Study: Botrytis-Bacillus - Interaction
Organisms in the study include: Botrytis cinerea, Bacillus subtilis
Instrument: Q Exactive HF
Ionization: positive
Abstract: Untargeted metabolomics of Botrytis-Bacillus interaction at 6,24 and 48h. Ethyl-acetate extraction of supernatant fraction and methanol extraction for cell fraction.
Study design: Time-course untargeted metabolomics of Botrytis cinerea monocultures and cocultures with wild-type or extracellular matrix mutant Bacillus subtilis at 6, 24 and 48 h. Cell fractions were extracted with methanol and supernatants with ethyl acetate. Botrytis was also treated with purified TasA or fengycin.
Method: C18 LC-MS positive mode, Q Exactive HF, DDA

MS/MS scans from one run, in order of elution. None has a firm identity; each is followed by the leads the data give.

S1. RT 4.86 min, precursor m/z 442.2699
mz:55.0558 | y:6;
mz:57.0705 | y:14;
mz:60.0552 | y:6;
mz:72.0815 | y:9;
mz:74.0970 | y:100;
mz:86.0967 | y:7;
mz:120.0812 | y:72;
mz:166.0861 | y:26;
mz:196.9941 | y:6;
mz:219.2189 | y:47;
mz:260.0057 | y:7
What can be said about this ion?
Low-mass fragments fit 120.0812 C8H10N+, 86.0967 C5H12N+, 74.0970 C4H12N+.

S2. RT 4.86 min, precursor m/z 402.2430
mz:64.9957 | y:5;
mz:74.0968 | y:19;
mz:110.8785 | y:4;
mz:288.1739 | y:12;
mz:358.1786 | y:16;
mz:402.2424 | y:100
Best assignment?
Tentative composition C27H32NO2+. This scan alone may not settle the call.

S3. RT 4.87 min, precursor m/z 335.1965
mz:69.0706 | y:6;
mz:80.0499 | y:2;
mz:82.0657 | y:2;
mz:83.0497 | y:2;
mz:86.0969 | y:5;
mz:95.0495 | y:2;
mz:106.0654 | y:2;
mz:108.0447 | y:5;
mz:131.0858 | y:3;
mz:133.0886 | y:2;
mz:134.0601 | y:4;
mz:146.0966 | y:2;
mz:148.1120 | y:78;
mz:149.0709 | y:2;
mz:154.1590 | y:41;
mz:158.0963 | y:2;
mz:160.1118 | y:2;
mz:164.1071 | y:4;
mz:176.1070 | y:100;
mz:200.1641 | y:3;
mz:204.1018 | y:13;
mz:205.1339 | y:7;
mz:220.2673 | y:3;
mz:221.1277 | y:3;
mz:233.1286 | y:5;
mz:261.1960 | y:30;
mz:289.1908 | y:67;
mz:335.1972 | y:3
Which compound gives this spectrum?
Ion C18H27N2O4+, likely [M+H]+ of C18H26N2O4; structure open. Likely class: Carboxylic acids and derivatives.
Peaks: 69.0706 = C5H9+ | 86.0969 = C5H12N+ | 108.0447 = C6H6NO+ | 134.0601 = C8H8NO+ | 148.1120 = C10H14N+ | 154.1590 = C10H20N+ | 164.1071 = C10H14NO+ | 176.1070 = C11H14NO+ | 204.1018 = C12H14NO2+ | 205.1339 = C12H17N2O+ | 233.1286 = C13H17N2O2+ | 261.1960 = C16H25N2O+ | 289.1908 = C17H25N2O2+ | 335.1972 = C18H27N2O4+ precursor

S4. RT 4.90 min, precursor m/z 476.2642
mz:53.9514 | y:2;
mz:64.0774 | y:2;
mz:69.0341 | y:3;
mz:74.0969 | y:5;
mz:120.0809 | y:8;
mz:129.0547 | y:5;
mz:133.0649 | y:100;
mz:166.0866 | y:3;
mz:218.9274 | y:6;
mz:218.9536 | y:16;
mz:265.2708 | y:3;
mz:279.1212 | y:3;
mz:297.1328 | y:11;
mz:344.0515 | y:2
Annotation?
Tentative composition C26H38NO7+.
Peaks: 74.0969 = C4H12N+ | 120.0809 = C8H10N+ | 129.0547 = C6H9O3+ | 133.0649 = C9H9O+

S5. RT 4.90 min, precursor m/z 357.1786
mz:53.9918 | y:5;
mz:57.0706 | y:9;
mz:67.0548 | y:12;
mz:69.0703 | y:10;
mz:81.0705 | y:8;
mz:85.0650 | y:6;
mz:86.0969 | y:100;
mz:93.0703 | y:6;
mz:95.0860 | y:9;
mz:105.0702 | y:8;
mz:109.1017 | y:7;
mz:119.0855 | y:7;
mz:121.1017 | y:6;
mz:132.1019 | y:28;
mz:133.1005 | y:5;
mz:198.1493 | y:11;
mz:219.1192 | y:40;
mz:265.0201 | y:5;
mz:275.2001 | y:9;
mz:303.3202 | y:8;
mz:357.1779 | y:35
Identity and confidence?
Ion C18H26N2NaO4+, likely [M+Na]+ of C18H26N2O4; structure open. Likely class: Carboxylic acids and derivatives. This ion alone may not settle the call.
Peaks: 57.0706 = C4H9+ | 67.0548 = C5H7+ | 69.0703 = C5H9+ | 81.0705 = C6H9+ | 85.0650 = C5H9O+ | 86.0969 = C5H12N+ | 93.0703 = C7H9+ | 95.0860 = C7H11+ | 105.0702 = C8H9+ | 109.1017 = C8H13+ | 119.0855 = C9H11+ | 121.1017 = C9H13+ | 132.1019 = C6H14NO2+ | 198.1493 = C11H20NO2+ | 357.1779 = C18H26N2NaO4+ precursor

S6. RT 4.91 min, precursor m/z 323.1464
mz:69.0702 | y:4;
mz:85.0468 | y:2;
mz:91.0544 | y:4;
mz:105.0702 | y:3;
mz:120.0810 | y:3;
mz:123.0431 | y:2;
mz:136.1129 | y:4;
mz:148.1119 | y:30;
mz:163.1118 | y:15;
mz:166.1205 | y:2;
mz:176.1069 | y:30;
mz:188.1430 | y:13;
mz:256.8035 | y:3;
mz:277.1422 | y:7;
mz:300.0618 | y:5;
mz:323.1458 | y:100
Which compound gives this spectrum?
Ranked ion formulas (unconfirmed): C13H27N2O3S2+ 0.10. Losses from the precursor: CH2O2 to 277.1422. Low-mass fragments fit 163.1118 C11H15O+, 148.1119 C10H14N+, 120.0810 C8H10N+, 105.0702 C8H9+, 91.0544 C7H7+, 69.0702 C5H9+.

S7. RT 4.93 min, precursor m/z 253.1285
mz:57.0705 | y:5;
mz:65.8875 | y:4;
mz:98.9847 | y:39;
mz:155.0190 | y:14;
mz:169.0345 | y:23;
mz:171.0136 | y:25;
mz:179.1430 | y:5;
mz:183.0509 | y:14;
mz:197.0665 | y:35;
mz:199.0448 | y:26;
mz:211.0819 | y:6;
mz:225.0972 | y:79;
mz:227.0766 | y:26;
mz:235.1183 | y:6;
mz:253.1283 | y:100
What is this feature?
Losses from the precursor: C2H4 to 225.0972, C4H8 to 197.0665.

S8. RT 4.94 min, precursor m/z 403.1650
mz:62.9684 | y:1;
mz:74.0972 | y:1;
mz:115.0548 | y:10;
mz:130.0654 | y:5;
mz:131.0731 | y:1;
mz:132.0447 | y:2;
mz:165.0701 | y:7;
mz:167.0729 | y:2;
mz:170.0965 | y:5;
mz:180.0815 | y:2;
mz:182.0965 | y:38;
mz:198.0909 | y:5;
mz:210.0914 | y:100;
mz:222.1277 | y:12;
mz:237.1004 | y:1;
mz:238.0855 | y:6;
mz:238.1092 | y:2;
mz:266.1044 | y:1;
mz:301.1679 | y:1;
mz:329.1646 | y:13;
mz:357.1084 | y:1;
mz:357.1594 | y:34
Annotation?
Ion C24H23N2O4+, likely [M+H]+ of C24H22N2O4; structure open. Likely class: Carboxylic acids and derivatives.
Peaks: 115.0548 = C9H7+ | 130.0654 = C9H8N+ | 165.0701 = C13H9+ | 170.0965 = C12H12N+ | 182.0965 = C13H12N+ | 198.0909 = C13H12NO+ | 210.0914 = C14H12NO+ | 222.1277 = C16H16N+ | 329.1646 = C22H21N2O+
